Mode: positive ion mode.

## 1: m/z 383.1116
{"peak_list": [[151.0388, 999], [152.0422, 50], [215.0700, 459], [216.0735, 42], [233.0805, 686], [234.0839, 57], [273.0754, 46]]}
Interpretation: [M+H]+ of C21H18O7; best candidate, uncertain: mitorubrin, CC=CC1=CC2=CC(=O)C(C)(OC(=O)c3c(C)cc(O)cc3O)C(=O)C2=CO1. tR 5.5 min.
Chance of each structure: mitorubrin, CC=CC1=CC2=CC(=O)C(C)(OC(=O)c3c(C)cc(O)cc3O)C(=O)C2=CO1 as [M+H]+ (55%) | Purpurquinone C, CC=CC1=CC2=CC(=O)C(C)(OC(=O)c3c(C)cc(O)cc3O)C(=O)C2(O)CO1 as [M+H-H2O]+ (3%) | Talaraculone F, Cc1cc(O)cc(O)c1C(=O)OC1C2=COC(C=CCO)=CC2=CC(=O)C1(C)O as [M+H-H2O]+ (3%) | other (39%)
Fragment ions: 273.0754 = C15H13O5+ (loss of C6H6O2) | 233.0805 = C13H13O4+ (loss of C8H6O3) | 215.0700 = C13H11O3+ (loss of C8H8O4) | 151.0388 = C8H7O3+

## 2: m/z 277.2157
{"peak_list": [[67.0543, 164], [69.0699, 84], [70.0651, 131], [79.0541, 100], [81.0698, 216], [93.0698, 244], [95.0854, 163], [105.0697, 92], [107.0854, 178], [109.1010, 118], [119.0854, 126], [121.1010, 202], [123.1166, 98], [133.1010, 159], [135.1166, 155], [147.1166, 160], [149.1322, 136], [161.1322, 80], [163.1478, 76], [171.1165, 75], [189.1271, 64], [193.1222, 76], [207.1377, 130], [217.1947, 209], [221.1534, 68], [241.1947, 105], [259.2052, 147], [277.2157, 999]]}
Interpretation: Mass differences fit H2O to 259.2052, 2 H2O to 241.1947, C4H8 to 221.1534, C2H4O2 to 217.1947. Small ions: 163.1478 C12H19+, 161.1322 C12H17+, 149.1322 C11H17+, 147.1166 C11H15+, 135.1166 C10H15+, 133.1010 C10H13+, 123.1166 C9H15+, 119.0854 C9H11+, 109.1010 C8H13+, 107.0854 C8H11+, 105.0697 C8H9+, 95.0854 C7H11+, 93.0698 C7H9+, 81.0698 C6H9+, 79.0541 C6H7+, 70.0651 C4H8N+, 69.0699 C5H9+, 67.0543 C5H7+. No formula scored well. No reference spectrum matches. tR 5.4 min.

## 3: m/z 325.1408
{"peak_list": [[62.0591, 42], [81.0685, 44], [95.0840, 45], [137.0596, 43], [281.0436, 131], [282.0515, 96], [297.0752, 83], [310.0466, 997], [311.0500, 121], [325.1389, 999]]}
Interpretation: The ion is C18H22NaO4+. Another ion of the same compound would help confirm this. tR 5.6 min.

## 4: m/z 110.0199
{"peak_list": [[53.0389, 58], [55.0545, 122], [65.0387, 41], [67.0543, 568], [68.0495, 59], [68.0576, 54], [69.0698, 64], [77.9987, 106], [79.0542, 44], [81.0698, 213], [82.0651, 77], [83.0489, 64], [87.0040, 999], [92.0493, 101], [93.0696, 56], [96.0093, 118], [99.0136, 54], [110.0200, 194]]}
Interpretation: No formula scored well. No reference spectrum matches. tR 5.5 min.

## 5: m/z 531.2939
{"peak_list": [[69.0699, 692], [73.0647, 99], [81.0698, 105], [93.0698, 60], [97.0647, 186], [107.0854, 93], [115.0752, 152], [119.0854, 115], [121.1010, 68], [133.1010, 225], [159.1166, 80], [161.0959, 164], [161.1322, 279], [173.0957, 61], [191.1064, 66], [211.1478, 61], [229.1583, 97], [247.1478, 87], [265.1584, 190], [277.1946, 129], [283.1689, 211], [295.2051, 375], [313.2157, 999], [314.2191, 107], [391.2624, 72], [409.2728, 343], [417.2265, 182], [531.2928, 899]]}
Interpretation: Ion formula probably C30H43O8+. tR 5.4 min.
Fragment ions: 531.2928 = C30H43O8+ (precursor) | 417.2265 = C24H33O6+ (loss of C6H10O2) | 409.2728 = C27H37O3+ (loss of C3H6O5) | 391.2624 = C27H35O2+ (loss of C3H8O6) | 313.2157 = C21H29O2+ | 295.2051 = C21H27O+ | 283.1689 = C19H23O2+ | 277.1946 = C21H25+ | 265.1584 = C19H21O+ | 247.1478 = C19H19+ | 229.1583 = C16H21O+ | 211.1478 = C16H19+ | 191.1064 = C12H15O2+ | 173.0957 = C12H13O+ | 161.1322 = C12H17+ | 161.0959 = C11H13O+ | 159.1166 = C12H15+ | 133.1010 = C10H13+ | 119.0854 = C9H11+ | 115.0752 = C6H11O2+ | 107.0854 = C8H11+ | 97.0647 = C6H9O+ | 93.0698 = C7H9+ | 81.0698 = C6H9+ | 73.0647 = C4H9O+ | 69.0699 = C5H9+

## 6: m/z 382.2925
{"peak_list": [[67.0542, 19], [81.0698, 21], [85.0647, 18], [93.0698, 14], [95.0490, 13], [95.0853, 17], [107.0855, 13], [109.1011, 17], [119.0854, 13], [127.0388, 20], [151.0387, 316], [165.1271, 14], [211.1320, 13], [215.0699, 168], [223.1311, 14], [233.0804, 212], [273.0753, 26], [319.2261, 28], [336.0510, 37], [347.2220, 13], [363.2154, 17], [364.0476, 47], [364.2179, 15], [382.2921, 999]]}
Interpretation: The ion is C20H41NNaO4+. Another ion of the same compound would help confirm this. tR 5.5 min.

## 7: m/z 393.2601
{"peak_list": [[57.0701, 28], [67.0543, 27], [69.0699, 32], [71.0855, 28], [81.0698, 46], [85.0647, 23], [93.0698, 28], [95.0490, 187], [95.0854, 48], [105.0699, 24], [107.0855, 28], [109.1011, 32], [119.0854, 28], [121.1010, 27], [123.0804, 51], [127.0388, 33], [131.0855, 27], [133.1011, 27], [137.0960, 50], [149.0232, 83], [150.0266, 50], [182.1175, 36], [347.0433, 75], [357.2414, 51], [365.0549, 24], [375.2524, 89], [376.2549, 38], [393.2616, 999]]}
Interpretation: Ion formula probably C21H38NaO5+. This spectrum alone may not be enough to confirm it. tR 5.5 min.
Fragment ions: 393.2616 = C21H38NaO5+ (precursor) | 137.0960 = C9H13O+ | 133.1011 = C10H13+ | 131.0855 = C10H11+ | 127.0388 = C6H7O3+ | 123.0804 = C8H11O+ | 119.0854 = C9H11+ | 109.1011 = C8H13+ | 107.0855 = C8H11+ | 105.0699 = C8H9+ | 95.0854 = C7H11+ | 95.0490 = C6H7O+ | 93.0698 = C7H9+ | 85.0647 = C5H9O+ | 81.0698 = C6H9+ | 71.0855 = C5H11+ | 69.0699 = C5H9+ | 67.0543 = C5H7+ | 57.0701 = C4H9+

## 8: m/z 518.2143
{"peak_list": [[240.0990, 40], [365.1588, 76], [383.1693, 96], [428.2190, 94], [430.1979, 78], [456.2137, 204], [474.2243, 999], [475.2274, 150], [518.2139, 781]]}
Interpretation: Ion C28H33NNaO7+, likely [M+Na]+ of C28H33NO7; structure open. Class: Cytochalasans. tR 5.4 min.
Chance of each structure for C28H33NO7 [M+Na]+: Cytochalasine, CC1CC=CC2C3OC3(C)C(C)C3C(Cc4ccccc4)NC(=O)C23OC(=O)OC=CC(C)(O)C1=O (30%) | CC1=C2C(Cc3ccccc3)NC(=O)C23OC(=O)OC=CC(C)(O)C(=O)C(C)CC=CC3C(O)C1C (24%) | other (46%)
Fragment ions: 518.2139 = C28H33NNaO7+ (precursor) | 474.2243 = C27H33NNaO5+ (loss of CO2) | 456.2137 = C27H31NNaO4+ (loss of CH2O3) | 430.1979 = C25H29NNaO4+ (loss of C3H4O3) | 428.2190 = C26H31NNaO3+ (loss of C2H2O4) | 365.1588 = C19H25O7+ (loss of C9H8NNa) | 240.0990 = C13H15NNaO2+

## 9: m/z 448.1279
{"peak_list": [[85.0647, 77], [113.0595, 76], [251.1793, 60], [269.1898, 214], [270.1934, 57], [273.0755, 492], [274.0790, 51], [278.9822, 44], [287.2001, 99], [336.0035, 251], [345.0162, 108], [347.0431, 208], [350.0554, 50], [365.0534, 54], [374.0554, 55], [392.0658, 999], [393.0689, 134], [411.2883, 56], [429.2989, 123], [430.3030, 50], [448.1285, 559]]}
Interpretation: Reads as metal adduct ion. tR 5.5 min.

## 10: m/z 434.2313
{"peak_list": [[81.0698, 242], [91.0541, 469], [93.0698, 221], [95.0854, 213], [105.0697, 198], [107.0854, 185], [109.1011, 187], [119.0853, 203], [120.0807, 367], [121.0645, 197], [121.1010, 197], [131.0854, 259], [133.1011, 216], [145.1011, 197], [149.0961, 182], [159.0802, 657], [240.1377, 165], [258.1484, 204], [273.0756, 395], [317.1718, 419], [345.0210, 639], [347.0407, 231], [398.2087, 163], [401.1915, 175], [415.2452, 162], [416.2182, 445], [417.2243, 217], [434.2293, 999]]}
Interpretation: Small ions: 149.0961 C10H13O+, 145.1011 C11H13+, 133.1011 C10H13+, 131.0854 C10H11+, 121.0645 C8H9O+, 120.0807 C8H10N+, 119.0853 C9H11+, 109.1011 C8H13+, 107.0854 C8H11+, 105.0697 C8H9+, 95.0854 C7H11+, 93.0698 C7H9+, 91.0541 C7H7+, 81.0698 C6H9+. No formula scored well. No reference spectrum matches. tR 5.5 min.

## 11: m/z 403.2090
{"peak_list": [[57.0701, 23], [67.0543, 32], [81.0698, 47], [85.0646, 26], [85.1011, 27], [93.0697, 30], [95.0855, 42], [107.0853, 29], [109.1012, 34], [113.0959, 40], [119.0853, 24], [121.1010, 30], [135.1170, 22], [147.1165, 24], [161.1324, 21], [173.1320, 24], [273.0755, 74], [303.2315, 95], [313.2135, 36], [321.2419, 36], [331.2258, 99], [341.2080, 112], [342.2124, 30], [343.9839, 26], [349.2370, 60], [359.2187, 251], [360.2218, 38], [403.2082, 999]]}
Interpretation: Ion formula probably C21H32NaO6+. tR 5.5 min.
Fragment ions: 403.2082 = C21H32NaO6+ (precursor) | 359.2187 = C20H32NaO4+ (loss of CO2) | 341.2080 = C20H30NaO3+ (loss of CH2O3) | 313.2135 = C19H30NaO2+ (loss of C2H2O4) | 173.1320 = C13H17+ | 161.1324 = C12H17+ | 147.1165 = C11H15+ | 135.1170 = C10H15+ | 119.0853 = C9H11+ | 113.0959 = C7H13O+ | 109.1012 = C8H13+ | 107.0853 = C8H11+ | 95.0855 = C7H11+ | 93.0697 = C7H9+ | 85.1011 = C6H13+ | 85.0646 = C5H9O+ | 81.0698 = C6H9+ | 67.0543 = C5H7+ | 57.0701 = C4H9+

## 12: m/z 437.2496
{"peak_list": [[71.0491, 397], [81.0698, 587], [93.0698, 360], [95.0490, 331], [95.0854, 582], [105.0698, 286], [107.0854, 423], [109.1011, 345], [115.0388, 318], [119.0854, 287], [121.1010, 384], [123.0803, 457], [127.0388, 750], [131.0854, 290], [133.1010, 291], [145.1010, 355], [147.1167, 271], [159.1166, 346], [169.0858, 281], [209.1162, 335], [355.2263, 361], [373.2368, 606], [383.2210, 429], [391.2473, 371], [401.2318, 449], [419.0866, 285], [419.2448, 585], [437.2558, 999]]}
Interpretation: Small ions: 169.0858 C9H13O3+, 159.1166 C12H15+, 147.1167 C11H15+, 145.1010 C11H13+, 133.1010 C10H13+, 131.0854 C10H11+, 127.0388 C6H7O3+, 123.0803 C8H11O+, 119.0854 C9H11+, 115.0388 C5H7O3+, 109.1011 C8H13+, 107.0854 C8H11+, 105.0698 C8H9+, 95.0854 C7H11+, 95.0490 C6H7O+, 93.0698 C7H9+, 81.0698 C6H9+, 71.0491 C4H7O+. No formula scored well. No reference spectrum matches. tR 5.5 min.

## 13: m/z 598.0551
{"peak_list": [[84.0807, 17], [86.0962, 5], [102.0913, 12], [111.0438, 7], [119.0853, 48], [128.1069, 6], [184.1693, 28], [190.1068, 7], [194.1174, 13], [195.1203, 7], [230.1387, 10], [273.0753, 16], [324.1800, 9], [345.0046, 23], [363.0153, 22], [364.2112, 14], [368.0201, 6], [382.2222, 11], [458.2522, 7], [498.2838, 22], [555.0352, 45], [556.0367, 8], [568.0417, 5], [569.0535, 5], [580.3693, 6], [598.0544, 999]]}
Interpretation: Small ions: 128.1069 C7H14NO+, 119.0853 C9H11+, 111.0438 C6H7O2+, 102.0913 C5H12NO+, 86.0962 C5H12N+, 84.0807 C5H10N+. No formula scored well. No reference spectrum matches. tR 5.5 min.

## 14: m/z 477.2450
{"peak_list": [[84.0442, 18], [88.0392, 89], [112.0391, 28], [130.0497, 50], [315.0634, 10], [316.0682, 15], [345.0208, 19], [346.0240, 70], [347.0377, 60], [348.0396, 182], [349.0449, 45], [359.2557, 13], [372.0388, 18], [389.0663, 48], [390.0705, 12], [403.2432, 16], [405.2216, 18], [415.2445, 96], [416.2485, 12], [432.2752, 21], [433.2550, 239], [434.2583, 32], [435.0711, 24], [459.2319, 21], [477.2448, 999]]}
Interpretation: Ion formula probably C24H38NaO8+. This scan alone may not settle the call. tR 5.5 min.

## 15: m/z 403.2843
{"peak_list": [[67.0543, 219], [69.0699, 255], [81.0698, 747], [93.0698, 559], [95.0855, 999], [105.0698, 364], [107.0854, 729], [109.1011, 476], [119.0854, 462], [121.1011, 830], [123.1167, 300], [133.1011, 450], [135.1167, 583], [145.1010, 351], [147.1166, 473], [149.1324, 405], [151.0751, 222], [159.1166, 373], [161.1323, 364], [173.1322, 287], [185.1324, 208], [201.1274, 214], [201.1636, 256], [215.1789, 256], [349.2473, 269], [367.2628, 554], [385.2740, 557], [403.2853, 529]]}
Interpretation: [M+H]+ of C25H38O4; best candidate, uncertain: terpestacin, CC1=CCC2(C)C(=O)C(O)=C(C(C)CO)C2CC=C(C)C(O)CCC(C)=CCC1. tR 5.6 min.
Chance of each structure for C25H38O4 [M+H]+: terpestacin, CC1=CCC2(C)C(=O)C(O)=C(C(C)CO)C2CC=C(C)C(O)CCC(C)=CCC1 (51%) | other (49%)
Fragment ions: 403.2853 = C25H39O4+ (precursor) | 385.2740 = C25H37O3+ (loss of H2O) | 367.2628 = C25H35O2+ (loss of 2 H2O) | 215.1789 = C16H23+ (loss of C9H16O4) | 201.1636 = C15H21+ | 201.1274 = C14H17O+ | 185.1324 = C14H17+ | 173.1322 = C13H17+ | 161.1323 = C12H17+ | 159.1166 = C12H15+ | 151.0751 = C9H11O2+ | 149.1324 = C11H17+ | 147.1166 = C11H15+ | 145.1010 = C11H13+ | 135.1167 = C10H15+ | 133.1011 = C10H13+ | 123.1167 = C9H15+ | 119.0854 = C9H11+ | 109.1011 = C8H13+ | 107.0854 = C8H11+ | 105.0698 = C8H9+ | 95.0855 = C7H11+ | 93.0698 = C7H9+ | 81.0698 = C6H9+ | 69.0699 = C5H9+ | 67.0543 = C5H7+

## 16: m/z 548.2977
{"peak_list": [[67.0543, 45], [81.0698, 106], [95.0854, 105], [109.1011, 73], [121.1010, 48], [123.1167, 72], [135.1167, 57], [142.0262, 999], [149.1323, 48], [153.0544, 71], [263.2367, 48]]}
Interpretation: [M+H]+ of C26H46NO9P; best candidate, uncertain: AKML D, CC1CCCC=CCCCCCCCCC(O)C(O)C2OC2C(OP(=O)(O)OCCN)CC=CC(=O)O1. tR 5.5 min.
Chance of each structure for C26H46NO9P [M+H]+: AKML D, CC1CCCC=CCCCCCCCCC(O)C(O)C2OC2C(OP(=O)(O)OCCN)CC=CC(=O)O1 (67%) | other (33%)
Fragment ions: 263.2367 = C18H31O+ | 153.0544 = C8H9O3+ | 149.1323 = C11H17+ | 142.0262 = C2H9NO4P+ | 135.1167 = C10H15+ | 123.1167 = C9H15+ | 109.1011 = C8H13+ | 95.0854 = C7H11+ | 81.0698 = C6H9+ | 67.0543 = C5H7+

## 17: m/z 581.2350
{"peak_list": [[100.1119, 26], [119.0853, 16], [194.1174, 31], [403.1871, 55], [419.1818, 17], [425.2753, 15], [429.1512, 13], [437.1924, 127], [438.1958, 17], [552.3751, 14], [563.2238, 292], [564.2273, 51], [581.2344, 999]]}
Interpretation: Ion formula probably C30H38NaO10+. tR 5.6 min.
Fragment ions: 581.2344 = C30H38NaO10+ (precursor) | 563.2238 = C30H36NaO9+ (loss of H2O) | 437.1924 = C24H30NaO6+ (loss of C6H8O4) | 429.1512 = C21H26NaO8+ (loss of C9H12O2) | 419.1818 = C24H28NaO5+ (loss of C6H10O5) | 403.1871 = C24H28NaO4+ (loss of C6H10O6) | 119.0853 = C9H11+

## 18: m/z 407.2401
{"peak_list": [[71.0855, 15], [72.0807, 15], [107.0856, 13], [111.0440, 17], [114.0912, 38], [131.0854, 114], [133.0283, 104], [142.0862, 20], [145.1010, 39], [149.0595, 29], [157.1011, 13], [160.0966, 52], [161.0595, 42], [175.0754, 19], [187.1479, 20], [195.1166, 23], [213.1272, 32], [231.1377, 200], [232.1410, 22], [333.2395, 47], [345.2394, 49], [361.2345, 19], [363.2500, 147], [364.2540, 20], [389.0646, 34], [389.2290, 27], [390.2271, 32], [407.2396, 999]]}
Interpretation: Ion formula probably C21H36NaO6+. This scan alone may not settle the call. tR 5.5 min.
Fragment ions: 407.2396 = C21H36NaO6+ (precursor) | 389.2290 = C21H34NaO5+ (loss of H2O) | 363.2500 = C20H36NaO4+ (loss of CO2) | 361.2345 = C20H34NaO4+ (loss of CH2O2) | 345.2394 = C20H34NaO3+ (loss of CH2O3) | 333.2395 = C19H34NaO3+ (loss of C2H2O3) | 213.1272 = C15H17O+ (loss of C6H19NaO5) | 195.1166 = C15H15+ | 187.1479 = C14H19+ | 175.0754 = C11H11O2+ | 161.0595 = C10H9O2+ | 157.1011 = C12H13+ | 149.0595 = C9H9O2+ | 145.1010 = C11H13+ | 133.0283 = C8H5O2+ | 131.0854 = C10H11+ | 111.0440 = C6H7O2+ | 107.0856 = C8H11+ | 71.0855 = C5H11+

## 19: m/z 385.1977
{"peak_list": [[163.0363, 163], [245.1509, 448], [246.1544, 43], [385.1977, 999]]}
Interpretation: Ion C21H30NaO5+, likely [M+Na]+ of C21H30O5; structure open. tR 5.4 min.
Chance of each structure for C21H30O5 [M+Na]+: Talarolutin A, CC1CC(=O)C2=C(O1)OC1(C)CCC3C(C)(C)C(O)CC(=O)C3(C)C1C2 (6%) | CC1CC(=O)C2=C(O1)OC1(C)CCC3(O)C(C)(C)CCC(=O)C3(C)C1C2 (4%) | other (90%)
Fragment ions: 385.1977 = C21H30NaO5+ (precursor) | 245.1509 = C14H22NaO2+ (loss of C7H8O3) | 163.0363 = C7H8NaO3+

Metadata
Species: Alternaria
MS platform: Q Exactive
Extract: ethyl acetate
Material: fungal culture extract
Time: 3 weeks
Method: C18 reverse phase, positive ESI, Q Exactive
Study: Chemical and Genetic Fungal Diversity
